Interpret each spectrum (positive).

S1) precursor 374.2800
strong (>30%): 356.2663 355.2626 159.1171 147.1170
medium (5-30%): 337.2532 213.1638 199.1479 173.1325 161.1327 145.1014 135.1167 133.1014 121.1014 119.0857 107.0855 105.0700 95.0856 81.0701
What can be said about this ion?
By mass alone: 173.1325 C13H17+, 161.1327 C12H17+, 159.1171 C12H15+, 147.1170 C11H15+, 145.1014 C11H13+, 135.1167 C10H15+, 133.1014 C10H13+, 121.1014 C9H13+, 119.0857 C9H11+, 107.0855 C8H11+, 105.0700 C8H9+, 95.0856 C7H11+, 81.0701 C6H9+. Retention 3.6 min.

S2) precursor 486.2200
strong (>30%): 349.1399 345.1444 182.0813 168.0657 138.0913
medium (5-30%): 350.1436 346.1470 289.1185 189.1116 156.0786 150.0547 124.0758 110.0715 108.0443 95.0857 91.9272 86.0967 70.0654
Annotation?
By mass alone: 95.0857 C7H11+, 86.0967 C5H12N+, 70.0654 C4H8N+. Retention 3.0 min.

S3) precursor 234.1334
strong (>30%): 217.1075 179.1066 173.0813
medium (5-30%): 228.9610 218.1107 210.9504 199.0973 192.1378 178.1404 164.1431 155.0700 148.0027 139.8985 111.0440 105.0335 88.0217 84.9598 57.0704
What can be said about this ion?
Tentatively Lactone G (AA-DEG), O=C1CCCCC(=O)OCCOCCO1 (C10H16O5, [M+NH4]+). (p = 0.59). Retention 2.4 min.
Candidates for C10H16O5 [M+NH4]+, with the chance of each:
- Lactone G (AA-DEG), O=C1CCCCC(=O)OCCOCCO1, p=0.59
- none of these, p=0.41
Peaks:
- 57.0704 C4H9+
- 105.0335 C7H5O+
- 111.0440 C6H7O2+
- 155.0700 C8H11O3+
- 173.0813 C8H13O4+
- 199.0973 C10H15O4+
- 217.1075 C10H17O5+

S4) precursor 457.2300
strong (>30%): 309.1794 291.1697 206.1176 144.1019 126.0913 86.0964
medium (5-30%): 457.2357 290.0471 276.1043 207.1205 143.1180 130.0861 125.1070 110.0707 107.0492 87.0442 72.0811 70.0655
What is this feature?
Best ion formula, uncertain: C25H33N2O6+. (p = 0.50). Retention 2.8 min.
Candidates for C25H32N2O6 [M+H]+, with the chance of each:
- O=C(O)CCCN(CCCNC(=O)CCc1ccc(O)cc1)C(=O)CCc1ccc(O)cc1 (in silico), p=0.12
- none of these, p=0.88
Peaks:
- 70.0655 C4H8N+
- 72.0811 C4H10N+
- 86.0964 C5H12N+
- 87.0442 C4H7O2+
- 107.0492 C7H7O+
- 125.1070 C7H13N2+
- 126.0913 C7H12NO+
- 130.0861 C6H12NO2+
- 143.1180 C7H15N2O+
- 144.1019 C7H14NO2+
- 206.1176 C12H16NO2+
- 291.1697 C16H23N2O3+
- 309.1794 C16H25N2O4+
- 457.2357 C25H33N2O6+ (precursor)

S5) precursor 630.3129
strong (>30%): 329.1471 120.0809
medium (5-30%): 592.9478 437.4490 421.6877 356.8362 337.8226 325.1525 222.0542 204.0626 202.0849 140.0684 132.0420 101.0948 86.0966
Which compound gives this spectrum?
By mass alone: 120.0809 C8H10N+, 86.0966 C5H12N+. Retention 3.5 min.

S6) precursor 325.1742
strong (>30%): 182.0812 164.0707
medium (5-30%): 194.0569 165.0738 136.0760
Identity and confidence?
Best ion formula, uncertain: C16H25N2O5+. This spectrum alone may not be enough to confirm it. (p = 0.64). Retention 2.6 min.
Peaks:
- 136.0760 C8H10NO+
- 164.0707 C9H10NO2+
- 182.0812 C9H12NO3+

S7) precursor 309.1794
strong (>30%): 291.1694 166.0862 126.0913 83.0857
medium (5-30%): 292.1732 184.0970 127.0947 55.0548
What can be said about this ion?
Candidate ion formulas, none certain: C16H25N2O4+, score 0.89. If right, neutral C16H24N2O4, [M+H]+. Assuming C16H25N2O4+: assigned ions: 291.1694 C16H23N2O3+, 184.0970 C9H14NO3+, 166.0862 C9H12NO2+, 126.0913 C7H12NO+, 83.0857 C6H11+, 55.0548 C4H7+. Losses from the precursor: H2O to 291.1694. Retention 2.7 min.

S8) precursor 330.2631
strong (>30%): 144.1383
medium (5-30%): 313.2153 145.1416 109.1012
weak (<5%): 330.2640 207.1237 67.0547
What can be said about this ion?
Likely formula C18H35NO4 ([M+H]+, ion C18H36NO4+). (p = 0.80). Retention 3.6 min.
Peaks:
- 67.0547 C5H7+
- 109.1012 C8H13+
- 144.1383 C8H18NO+
- 330.2640 C18H36NO4+ (precursor)

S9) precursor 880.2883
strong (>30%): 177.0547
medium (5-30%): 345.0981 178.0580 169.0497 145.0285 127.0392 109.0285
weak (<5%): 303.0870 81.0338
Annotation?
[M+NH4]+ of C40H46O21; a weak lead is COc1cc(C=CC(=O)OCC2OC(COC(C)=O)(OC3OC(COC(C)=O)C(O)C(OC(C)=O)C3OC(C)=O)C(OC(=O)C=Cc3ccc(O)c(OC)c3)C2O)ccc1O or something close to it. Likely class: Carboxylic acids and derivatives. (p = 0.53). Retention 4.1 min.
Candidates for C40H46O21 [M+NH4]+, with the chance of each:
- COc1cc(C=CC(=O)OCC2OC(COC(C)=O)(OC3OC(COC(C)=O)C(OC(C)=O)C(O)C3OC(C)=O)C(OC(=O)C=Cc3ccc(O)c(OC)c3)C2O)ccc1O, p=0.30
- COc1cc(C=CC(=O)OCC2OC(COC(C)=O)(OC3OC(COC(C)=O)C(O)C(OC(C)=O)C3OC(C)=O)C(OC(=O)C=Cc3ccc(O)c(OC)c3)C2O)ccc1O, p=0.19
- COc1cc(C=CC(=O)OCC2OC(COC(C)=O)(OC3OC(COC(C)=O)C(OC(C)=O)C(OC(C)=O)C3O)C(OC(=O)C=Cc3ccc(O)c(OC)c3)C2O)ccc1O, p=0.09
- none of these, p=0.42
Peaks:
- 81.0338 C5H5O+
- 109.0285 C6H5O2+
- 127.0392 C6H7O3+
- 145.0285 C9H5O2+
- 169.0497 C8H9O4+
- 177.0547 C10H9O3+
- 303.0870 C16H15O6+
- 345.0981 C18H17O7+

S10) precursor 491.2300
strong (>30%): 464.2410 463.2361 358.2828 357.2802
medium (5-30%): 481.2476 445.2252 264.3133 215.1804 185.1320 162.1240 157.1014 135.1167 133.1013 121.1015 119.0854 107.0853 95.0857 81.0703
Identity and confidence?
Losses from the precursor: CO to 463.2361, CH2O2 to 445.2252. By mass alone: 157.1014 C12H13+, 135.1167 C10H15+, 133.1013 C10H13+, 121.1015 C9H13+, 119.0854 C9H11+, 107.0853 C8H11+, 95.0857 C7H11+, 81.0703 C6H9+. Retention 4.3 min.

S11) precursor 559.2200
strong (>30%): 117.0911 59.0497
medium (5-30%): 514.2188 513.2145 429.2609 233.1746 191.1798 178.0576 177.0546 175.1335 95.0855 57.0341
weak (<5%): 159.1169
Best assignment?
Candidate ion formulas, none certain: C35H31N2O5+, score 0.09. Losses from the precursor: CH2O2 to 513.2145. By mass alone: 95.0855 C7H11+, 59.0497 C3H7O+, 57.0341 C3H5O+. Retention 4.3 min.

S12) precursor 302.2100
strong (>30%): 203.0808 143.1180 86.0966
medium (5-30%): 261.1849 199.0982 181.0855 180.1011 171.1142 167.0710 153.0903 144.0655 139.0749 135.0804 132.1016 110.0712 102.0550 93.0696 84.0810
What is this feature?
By mass alone: 102.0550 C4H8NO2+, 93.0696 C7H9+, 86.0966 C5H12N+, 84.0810 C5H10N+. Retention 2.3 min.

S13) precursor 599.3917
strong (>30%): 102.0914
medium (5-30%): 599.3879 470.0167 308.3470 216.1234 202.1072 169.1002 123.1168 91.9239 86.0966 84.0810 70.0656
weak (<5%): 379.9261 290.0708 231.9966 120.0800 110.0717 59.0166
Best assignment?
By mass alone: 123.1168 C9H15+, 86.0966 C5H12N+, 84.0810 C5H10N+, 70.0656 C4H8N+. Retention 2.2 min.

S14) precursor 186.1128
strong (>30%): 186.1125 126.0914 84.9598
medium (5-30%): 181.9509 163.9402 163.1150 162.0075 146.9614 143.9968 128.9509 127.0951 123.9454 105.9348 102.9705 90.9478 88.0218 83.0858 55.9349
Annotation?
Likely formula C9H15NO3 ([M+H]+, ion C9H16NO3+). Much of the strong signal is not assigned to this ion. Retention 2.2 min.

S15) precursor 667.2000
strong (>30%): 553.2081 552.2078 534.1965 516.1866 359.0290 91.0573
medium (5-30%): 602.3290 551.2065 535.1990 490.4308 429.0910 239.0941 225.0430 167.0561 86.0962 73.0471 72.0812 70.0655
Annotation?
By mass alone: 86.0962 C5H12N+, 72.0812 C4H10N+, 70.0655 C4H8N+. Retention 3.1 min.

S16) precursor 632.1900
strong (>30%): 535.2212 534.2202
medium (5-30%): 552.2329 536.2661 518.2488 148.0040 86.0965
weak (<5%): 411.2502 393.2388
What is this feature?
Losses from the precursor: SO3 to 552.2329. By mass alone: 86.0965 C5H12N+. Retention 3.0 min.

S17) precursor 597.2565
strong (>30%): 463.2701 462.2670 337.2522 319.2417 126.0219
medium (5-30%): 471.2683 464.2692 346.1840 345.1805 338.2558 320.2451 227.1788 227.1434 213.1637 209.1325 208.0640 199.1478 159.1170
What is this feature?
[M+H]+ of C26H45NO10S2; a weak lead is 3-Sulfocholyltaurine, CC(CCC(=O)NCCS(=O)(=O)O)C1CCC2C3C(O)CC4CC(OS(=O)(=O)O)CCC4(C)C3CC(O)C12C or something close to it. Likely class: Steroids and steroid derivatives. What was isolated is the M+1 isotope of that ion. (p = 0.51). Retention 3.3 min.

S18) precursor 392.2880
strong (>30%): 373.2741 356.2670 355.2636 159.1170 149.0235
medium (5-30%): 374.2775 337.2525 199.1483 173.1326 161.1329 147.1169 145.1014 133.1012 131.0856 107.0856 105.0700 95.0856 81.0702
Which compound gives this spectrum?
Likely formula C24H38O4 ([M+H]+, ion C24H39O4+). Likely class: Steroids and steroid derivatives. What was isolated is the M+1 isotope of that ion. (p = 0.76). Retention 4.1 min.

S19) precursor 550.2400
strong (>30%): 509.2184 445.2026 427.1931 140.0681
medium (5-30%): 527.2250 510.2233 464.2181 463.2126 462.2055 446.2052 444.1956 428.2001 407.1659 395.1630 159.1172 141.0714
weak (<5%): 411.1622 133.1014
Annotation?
Candidate ion formulas, none certain: C29H37NNaO8+, score 0.09. By mass alone: 159.1172 C12H15+. Retention 4.0 min.

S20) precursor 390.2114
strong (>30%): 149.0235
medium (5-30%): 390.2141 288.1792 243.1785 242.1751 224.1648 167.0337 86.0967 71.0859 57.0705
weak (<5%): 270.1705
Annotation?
By mass alone: 86.0967 C5H12N+, 71.0859 C5H11+, 57.0705 C4H9+. Retention 2.3 min.

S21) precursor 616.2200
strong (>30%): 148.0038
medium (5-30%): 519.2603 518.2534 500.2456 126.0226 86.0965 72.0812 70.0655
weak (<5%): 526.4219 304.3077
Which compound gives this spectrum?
Likely formula C26H43NO10S2 ([M+Na]+, ion C26H43NNaO10S2+). Likely class: Steroids and steroid derivatives. (p = 0.77). Retention 2.9 min.
Candidates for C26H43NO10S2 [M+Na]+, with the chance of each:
- CC(CCC(=O)NCCS(=O)(=O)O)C1CCC2C3C(=O)CC4CC(OS(=O)(=O)O)CCC4(C)C3CC(O)C12C (in silico), p=0.13
- none of these, p=0.87
Peaks:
- 70.0655 C4H8N+
- 72.0812 C4H10N+
- 86.0965 C5H12N+
- 126.0226 C2H8NO3S+
- 518.2534 C26H41NNaO6S+

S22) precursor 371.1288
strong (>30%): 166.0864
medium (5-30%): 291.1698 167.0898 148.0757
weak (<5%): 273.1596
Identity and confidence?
Unknown. Retention 2.6 min.

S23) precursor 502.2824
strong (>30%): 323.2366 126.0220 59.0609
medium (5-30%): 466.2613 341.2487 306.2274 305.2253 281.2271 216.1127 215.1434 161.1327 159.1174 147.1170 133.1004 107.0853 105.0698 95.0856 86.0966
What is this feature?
Likely formula C25H43NO7S ([M+H]+, ion C25H44NO7S+). Likely class: Steroids and steroid derivatives. (p = 0.92). Retention 2.8 min.
Candidates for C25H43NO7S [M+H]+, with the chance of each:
- CC(CC(=O)NCCS(=O)(=O)O)C1CCC2C3C(O)C(O)C4CC(O)CCC4(C)C3CCC12C (in silico), p=0.12
- none of these, p=0.88
Peaks:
- 86.0966 C5H12N+
- 95.0856 C7H11+
- 105.0698 C8H9+
- 107.0853 C8H11+
- 126.0220 C2H8NO3S+
- 133.1004 C10H13+
- 147.1170 C11H15+
- 159.1174 C12H15+
- 161.1327 C12H17+
- 215.1434 C15H19O+
- 305.2253 C23H29+
- 306.2274 C15H32NO5+
- 323.2366 C23H31O+
- 466.2613 C25H40NO5S+

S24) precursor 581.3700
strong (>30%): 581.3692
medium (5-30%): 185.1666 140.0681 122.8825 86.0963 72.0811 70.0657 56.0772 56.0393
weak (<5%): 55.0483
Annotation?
By mass alone: 86.0963 C5H12N+, 72.0811 C4H10N+, 70.0657 C4H8N+. Retention 3.0 min.

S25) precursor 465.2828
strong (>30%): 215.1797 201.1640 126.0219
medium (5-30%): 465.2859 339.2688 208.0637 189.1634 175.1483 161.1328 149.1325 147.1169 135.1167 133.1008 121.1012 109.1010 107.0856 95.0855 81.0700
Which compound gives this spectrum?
By mass alone: 161.1328 C12H17+, 149.1325 C11H17+, 147.1169 C11H15+, 135.1167 C10H15+, 133.1008 C10H13+, 121.1012 C9H13+, 109.1010 C8H13+, 107.0856 C8H11+, 95.0855 C7H11+, 81.0700 C6H9+. Retention 3.6 min.

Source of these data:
Species: Mus musculus
MS platform: Q Exactive
Preparation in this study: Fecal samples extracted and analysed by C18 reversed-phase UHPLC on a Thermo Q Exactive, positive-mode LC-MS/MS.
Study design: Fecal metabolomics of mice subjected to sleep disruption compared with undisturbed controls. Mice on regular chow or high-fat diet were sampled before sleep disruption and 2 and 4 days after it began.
Method: C18 RP UHPLC, Q Exactive, positive mode
Material: feces
Time: before sleep disruption
Strain: C57BL/6N
Medium: high-fat diet
Treatment: control (no sleep disruption)
Latitude and longitude as deposited: 42.06 N, 87.67 W
Study: ONR MouseStudy
